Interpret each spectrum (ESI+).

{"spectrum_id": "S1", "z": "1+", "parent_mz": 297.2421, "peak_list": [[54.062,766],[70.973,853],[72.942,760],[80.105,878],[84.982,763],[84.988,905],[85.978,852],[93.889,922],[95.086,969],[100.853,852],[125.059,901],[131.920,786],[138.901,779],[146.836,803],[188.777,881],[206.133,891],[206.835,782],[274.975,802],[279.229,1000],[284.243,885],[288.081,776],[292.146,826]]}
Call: Tentative composition C18H33O3+. Some main peaks are unassigned, so the spectrum may be mixed. The spectrum may be mixed. RT 1695 s. Energy setting: 30.

{"spectrum_id": "S2", "parent_mz": 316.2116, "peak_list": [[88.112,504,"C5H14N+"],[105.006,407],[111.044,1000,"C6H7O2+"],[111.081,397],[123.081,441,"C8H11O+"]]}
Call: Tentative composition C16H30NO5+. The spectrum may be mixed. RT 1695 s. Energy setting: 30.

{"spectrum_id": "S3", "parent_mz": 253.1796, "peak_list": [[115.075,1000,"C6H11O2+"],[151.076,773,"C9H11O2+"],[204.863,814],[205.884,763]]}
Call: Tentative composition C15H25O3+. The spectrum may be mixed. RT 1696 s. Energy setting: 30.
Candidates for C15H24O3 [M+H]+, with the chance of each: 6-Myoporol, CC(C)CC(O)CC(C)CCC(=O)c1ccoc1 0.09; 7-(3,4-dimethoxyphenyl)heptan-1-ol, COc1ccc(CCCCCCCO)cc1OC 0.03; something else 0.88

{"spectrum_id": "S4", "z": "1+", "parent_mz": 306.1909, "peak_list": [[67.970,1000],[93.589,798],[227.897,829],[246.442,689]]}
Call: Tentative composition C14H28NO6+. A better scan would help confirm this. Some main peaks are unassigned, so the spectrum may be mixed. RT 1695 s. Energy setting: 30.

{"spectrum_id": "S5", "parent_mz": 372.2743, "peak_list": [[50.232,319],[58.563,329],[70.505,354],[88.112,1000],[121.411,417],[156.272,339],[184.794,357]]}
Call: Tentative composition C20H38NO5+. A better scan would help confirm this. Some main peaks are unassigned, so the spectrum may be mixed. The spectrum may be mixed. RT 1696 s. Energy setting: 30.

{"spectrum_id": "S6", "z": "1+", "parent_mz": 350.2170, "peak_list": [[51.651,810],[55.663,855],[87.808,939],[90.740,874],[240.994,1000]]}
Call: Composition C16H32NO7+; not identified further. A better scan would help confirm this. Some main peaks are unassigned, so the spectrum may be mixed. RT 1695 s. Energy setting: 30.

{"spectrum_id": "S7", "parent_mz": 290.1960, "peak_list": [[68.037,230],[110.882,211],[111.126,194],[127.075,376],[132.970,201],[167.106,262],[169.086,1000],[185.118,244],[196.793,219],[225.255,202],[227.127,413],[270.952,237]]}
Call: Tentative composition C14H28NO5+. A better scan would help confirm this. Some main peaks are unassigned, so the spectrum may be mixed. The spectrum may be mixed. RT 1696 s. Energy setting: 30.

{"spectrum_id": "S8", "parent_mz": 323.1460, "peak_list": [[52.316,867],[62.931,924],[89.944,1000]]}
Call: Tentative composition C15H24NaO6+. Another ion of the same compound would help confirm this. Some main peaks are unassigned, so the spectrum may be mixed. The spectrum may be mixed. RT 1695 s. Energy setting: 30.

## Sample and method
Sample origin: Caenorhabditis elegans
Instrument: Thermo Orbitrap ID-X Tribrid
Medium: NGM plates with OP50, 51 mM NaCl
Material: whole worms (day 1 adults)
Method: positive mode lipidomics, C18
Time: day 1 adult
Genotype: wild type
Sample: sample source: C.Elegans tissue
Dataset: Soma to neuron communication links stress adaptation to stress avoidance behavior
